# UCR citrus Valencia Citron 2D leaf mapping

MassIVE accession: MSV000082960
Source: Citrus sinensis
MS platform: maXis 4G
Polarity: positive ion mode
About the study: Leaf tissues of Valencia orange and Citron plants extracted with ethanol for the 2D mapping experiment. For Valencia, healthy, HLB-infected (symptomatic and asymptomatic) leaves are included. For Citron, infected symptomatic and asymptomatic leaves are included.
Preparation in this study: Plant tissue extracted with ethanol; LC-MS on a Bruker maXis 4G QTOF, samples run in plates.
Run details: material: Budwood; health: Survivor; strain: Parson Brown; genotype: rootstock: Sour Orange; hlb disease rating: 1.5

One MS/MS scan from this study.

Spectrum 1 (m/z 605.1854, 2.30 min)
81.0344	3	C5H5O+
105.0733	2
119.0509	3
147.0426	4
175.0028	2
175.0380	10
177.0537	2	C10H9O3+
207.0670	9
208.0662	3
216.1007	2
217.1590	2	C15H21O+
234.1144	2
237.0753	2
291.0393	2
317.0514	3	C12H13O10+
345.2467	3
391.0970	4	C17H20NaO9+
396.1612	3
397.1583	3	C21H26NaO6+
409.1155	3	C19H21O10+
419.7498	2
495.1316	2	C26H23O10+
523.1569	2
602.1768	3
602.2137	5
602.6705	4
603.2320	3
605.1866	100	precursor
Call: Tentative composition C27H34NaO14+. (p = 0.55)
